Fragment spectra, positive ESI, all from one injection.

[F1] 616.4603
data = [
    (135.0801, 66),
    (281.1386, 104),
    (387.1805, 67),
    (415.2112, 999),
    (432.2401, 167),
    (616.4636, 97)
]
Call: Ion formula probably C30H66NO11+. This scan alone may not settle the call. Some main peaks are unassigned, so the spectrum may be mixed. Retention time: 0.8 min.

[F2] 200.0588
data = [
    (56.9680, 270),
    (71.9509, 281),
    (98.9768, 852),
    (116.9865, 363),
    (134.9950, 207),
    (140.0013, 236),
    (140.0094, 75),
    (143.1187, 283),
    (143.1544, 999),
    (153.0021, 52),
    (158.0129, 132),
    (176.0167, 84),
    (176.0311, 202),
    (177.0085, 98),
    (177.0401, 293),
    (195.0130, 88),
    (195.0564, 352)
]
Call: Likely calcium adduct ion: CaC7H14NO3+. (p = 0.80). Retention time: 1.4 min.

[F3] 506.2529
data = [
    (105.0703, 66, "C8H9+"),
    (119.0490, 100, "C8H7O+"),
    (167.0550, 54, "C5H11O6+"),
    (223.0636, 151, "C14H9NO2+•"),
    (225.0433, 227, "C13H7NO3+•"),
    (249.1114, 309, "C14H17O4+"),
    (297.0807, 45),
    (299.0618, 122),
    (369.1684, 159, "C22H25O5+"),
    (383.1475, 71, "C22H23O6+"),
    (389.2248, 57),
    (389.2502, 48),
    (489.2250, 999, "C30H33O6+"),
    (506.2564, 140, "C30H36NO6+ precursor")
]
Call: Ion formula probably C30H36NO6+. (p = 0.59). Retention time: 1.5 min.

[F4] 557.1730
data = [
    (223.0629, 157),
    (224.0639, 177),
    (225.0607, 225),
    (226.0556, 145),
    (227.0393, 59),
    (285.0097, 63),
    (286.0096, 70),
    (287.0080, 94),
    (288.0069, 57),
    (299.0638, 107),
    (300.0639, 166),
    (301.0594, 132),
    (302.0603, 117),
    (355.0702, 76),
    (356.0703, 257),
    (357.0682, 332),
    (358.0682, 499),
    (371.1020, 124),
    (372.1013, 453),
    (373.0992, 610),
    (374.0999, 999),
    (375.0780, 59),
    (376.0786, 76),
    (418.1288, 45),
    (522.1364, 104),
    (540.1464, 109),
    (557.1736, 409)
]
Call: Neutral losses: NH3 to 540.1464, H2O + NH3 to 522.1364. Tentative formulas, best first: C23H33N4O8S2+ (score 0.24, explains 100%). Retention time: 3.0 min.

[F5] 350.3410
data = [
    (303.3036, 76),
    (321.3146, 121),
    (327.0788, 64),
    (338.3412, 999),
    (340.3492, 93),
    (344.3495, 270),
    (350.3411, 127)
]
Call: Tentative formulas, best first: C23H44NO+ (score 0.74, explains 49%). The first would be C23H43NO as [M+H]+. Under C23H44NO+: fragments: 321.3146 C22H41O+, 303.3036 C22H39+. Retention time: 4.6 min.

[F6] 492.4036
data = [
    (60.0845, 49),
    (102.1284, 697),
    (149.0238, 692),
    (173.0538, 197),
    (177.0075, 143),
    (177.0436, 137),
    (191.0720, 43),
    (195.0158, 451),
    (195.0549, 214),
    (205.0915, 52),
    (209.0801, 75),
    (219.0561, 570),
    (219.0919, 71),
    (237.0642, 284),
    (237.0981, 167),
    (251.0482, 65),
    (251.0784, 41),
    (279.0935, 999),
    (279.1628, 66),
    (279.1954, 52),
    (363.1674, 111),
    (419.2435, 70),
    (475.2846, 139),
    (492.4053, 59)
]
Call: Ion formula probably C30H54NO4+. This scan alone may not settle the call. Some main peaks are unassigned, so the spectrum may be mixed. Retention time: 6.8 min.

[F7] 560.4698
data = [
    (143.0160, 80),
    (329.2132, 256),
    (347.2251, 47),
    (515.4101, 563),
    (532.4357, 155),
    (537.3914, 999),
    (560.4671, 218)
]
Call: Neutral losses: C2H4 to 532.4357, C2H7N to 515.4101. Retention time: 7.3 min.

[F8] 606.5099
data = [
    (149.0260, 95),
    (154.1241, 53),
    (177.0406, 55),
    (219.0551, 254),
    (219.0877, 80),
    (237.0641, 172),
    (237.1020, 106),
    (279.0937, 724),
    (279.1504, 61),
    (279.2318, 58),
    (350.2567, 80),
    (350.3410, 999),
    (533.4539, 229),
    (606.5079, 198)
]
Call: Ion formula probably C35H69NNaO5+. This ion alone may not settle the call. Retention time: 7.4 min.

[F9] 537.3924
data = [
    (149.0225, 429, "C8H5O3+"),
    (167.0319, 80),
    (191.0672, 27),
    (191.0792, 21),
    (209.0801, 48, "C11H13O4+"),
    (279.1612, 64),
    (391.2840, 312, "C24H39O4+"),
    (436.3414, 233),
    (537.3947, 999, "C35H53O4+ precursor")
]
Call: Ion formula probably C35H53O4+. This scan alone may not settle the call. (p = 0.76). Retention time: 8.0 min.

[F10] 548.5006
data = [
    (107.0498, 72, "C7H7O+"),
    (149.0597, 350, "C9H9O2+"),
    (163.1115, 56, "C11H15O+"),
    (167.0703, 184, "C9H11O3+"),
    (419.3521, 834, "C27H47O3+"),
    (475.4145, 999, "C31H55O3+"),
    (531.4749, 118, "C35H63O3+"),
    (548.5031, 648, "C35H66NO3+ precursor")
]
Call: [M+NH4]+ of C35H62O3; probably Irganox 1076, CCCCCCCCCCCCCCCCCCOC(=O)CCc1cc(C(C)(C)C)c(O)c(C(C)(C)C)c1 or a near isomer. (p = 0.77). Retention time: 8.3 min.
Ranked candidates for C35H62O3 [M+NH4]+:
  Irganox 1076, CCCCCCCCCCCCCCCCCCOC(=O)CCc1cc(C(C)(C)C)c(O)c(C(C)(C)C)c1, p=0.77
  octadecyl 3-(2,3-ditert-butyl-4-hydroxyphenyl)propanoate, CCCCCCCCCCCCCCCCCCOC(=O)CCc1ccc(O)c(C(C)(C)C)c1C(C)(C)C, p=0.03
  something else, p=0.20

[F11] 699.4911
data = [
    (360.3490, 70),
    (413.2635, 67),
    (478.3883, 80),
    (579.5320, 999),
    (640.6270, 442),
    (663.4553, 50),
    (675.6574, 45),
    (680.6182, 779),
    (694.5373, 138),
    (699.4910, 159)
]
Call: A weak lead: PA 34:0, C37H73O8P, [M+Na]+. Some main peaks are unassigned, so the spectrum may be mixed. Retention time: 9.5 min.

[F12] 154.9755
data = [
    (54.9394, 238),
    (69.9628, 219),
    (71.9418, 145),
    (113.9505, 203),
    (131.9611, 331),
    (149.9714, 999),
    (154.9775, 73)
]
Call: Reads as inorganic or metal-containing ion. (p = 0.80). Retention time: 9.6 min.

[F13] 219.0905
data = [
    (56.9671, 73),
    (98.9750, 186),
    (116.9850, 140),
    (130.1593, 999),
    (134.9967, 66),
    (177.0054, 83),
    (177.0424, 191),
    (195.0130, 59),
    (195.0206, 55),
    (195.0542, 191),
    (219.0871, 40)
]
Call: Neutral losses: C3H6 to 177.0424. Retention time: 9.7 min.

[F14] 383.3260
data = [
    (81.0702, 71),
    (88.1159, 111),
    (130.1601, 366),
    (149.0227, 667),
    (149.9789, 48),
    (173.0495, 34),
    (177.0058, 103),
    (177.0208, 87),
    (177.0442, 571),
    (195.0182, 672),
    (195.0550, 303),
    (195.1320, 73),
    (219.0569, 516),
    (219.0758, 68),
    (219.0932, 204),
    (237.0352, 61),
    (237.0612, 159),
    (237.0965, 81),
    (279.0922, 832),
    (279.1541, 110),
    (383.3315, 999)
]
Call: Small ions: 130.1601 C8H20N+, 81.0702 C6H9+. Retention time: 10.7 min.

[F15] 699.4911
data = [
    (149.0230, 107, "C8H5O3+"),
    (209.0771, 52, "C9H14NaO4+"),
    (279.1589, 44, "C16H23O4+"),
    (307.1044, 44),
    (363.1721, 154),
    (391.2834, 304, "C22H40NaO4+"),
    (413.2652, 954, "C19H42O7P+"),
    (436.3399, 49),
    (449.3414, 45, "C24H50O5P+"),
    (475.3075, 49),
    (478.3908, 904),
    (492.2781, 56),
    (492.4034, 461),
    (579.5320, 145, "C35H72NaO4+"),
    (601.5079, 235),
    (699.4937, 999, "C37H73NaO8P+ precursor")
]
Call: A weak lead: PA 34:0, C37H73O8P, [M+Na]+. This ion alone may not settle the call. (p = 0.60). Retention time: 10.7 min.

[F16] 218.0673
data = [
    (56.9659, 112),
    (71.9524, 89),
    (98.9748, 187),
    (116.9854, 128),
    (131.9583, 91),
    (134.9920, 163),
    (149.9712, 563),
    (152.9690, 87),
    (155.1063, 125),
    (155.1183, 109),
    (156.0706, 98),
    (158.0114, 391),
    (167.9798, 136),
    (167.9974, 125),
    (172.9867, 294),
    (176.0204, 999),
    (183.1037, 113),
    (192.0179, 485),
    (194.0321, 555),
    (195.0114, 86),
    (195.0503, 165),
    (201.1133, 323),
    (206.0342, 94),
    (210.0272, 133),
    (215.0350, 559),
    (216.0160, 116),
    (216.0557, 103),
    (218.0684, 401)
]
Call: Neutral losses: C3H6 to 176.0204. Retention time: 11.4 min.

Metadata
Run type: pooled QC
Study: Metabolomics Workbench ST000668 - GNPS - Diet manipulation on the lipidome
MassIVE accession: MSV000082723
